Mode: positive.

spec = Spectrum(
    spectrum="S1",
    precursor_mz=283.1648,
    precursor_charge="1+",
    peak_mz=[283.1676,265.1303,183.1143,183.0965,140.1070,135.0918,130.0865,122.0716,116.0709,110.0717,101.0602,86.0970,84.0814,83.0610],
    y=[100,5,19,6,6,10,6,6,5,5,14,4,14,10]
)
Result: By mass alone: 140.1070 C8H14NO+, 135.0918 C8H11N2+, 130.0865 C6H12NO2+, 122.0716 C6H8N3+, 116.0709 C5H10NO2+, 110.0717 C5H8N3+, 101.0602 C5H9O2+, 86.0970 C5H12N+, 84.0814 C5H10N+, 83.0610 C4H7N2+. It comes off at 20 s.

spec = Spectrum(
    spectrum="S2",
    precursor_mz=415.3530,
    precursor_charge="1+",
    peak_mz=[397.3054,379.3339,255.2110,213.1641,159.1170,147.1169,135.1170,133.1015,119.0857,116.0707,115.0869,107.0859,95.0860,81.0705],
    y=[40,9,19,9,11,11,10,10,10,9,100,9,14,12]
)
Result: Tentative composition C23H47N2O4+. (p = 0.54). It comes off at 327 s.
Assigned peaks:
379.3339 C23H43N2O2+ (2 H2O lost)
213.1641 C16H21+
159.1170 C12H15+
147.1169 C11H15+
135.1170 C10H15+
133.1015 C10H13+
119.0857 C9H11+
116.0707 C5H10NO2+
115.0869 C5H11N2O+
107.0859 C8H11+
95.0860 C7H11+
81.0705 C6H9+

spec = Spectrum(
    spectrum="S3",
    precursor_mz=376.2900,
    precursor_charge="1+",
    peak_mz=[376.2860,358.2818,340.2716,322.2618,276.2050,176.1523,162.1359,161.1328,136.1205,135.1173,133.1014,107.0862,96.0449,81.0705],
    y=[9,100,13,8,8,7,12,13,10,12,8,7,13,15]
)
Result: By mass alone: 161.1328 C12H17+, 135.1173 C10H15+, 133.1014 C10H13+, 107.0862 C8H11+, 96.0449 C5H6NO+, 81.0705 C6H9+. It comes off at 315 s.

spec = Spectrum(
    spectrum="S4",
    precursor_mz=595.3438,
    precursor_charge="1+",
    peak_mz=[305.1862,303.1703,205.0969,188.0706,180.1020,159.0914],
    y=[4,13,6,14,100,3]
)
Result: Candidate ion formulas, none certain: C27H51N2O12+ (score 0.23, explains 86%). It comes off at 310 s.

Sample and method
Source: Mus musculus
Mass spectrometer: Q Exactive
Sample metadata: method: C18 reverse phase, ESI positive, Q Exactive, microflow; time: day 96; extract: methanol-water (4:1); material: feces; treatment: normal diet (control); diet phase: returned to normal diet; health: healthy
Study: 09182020 Mouse diet study microflow
MassIVE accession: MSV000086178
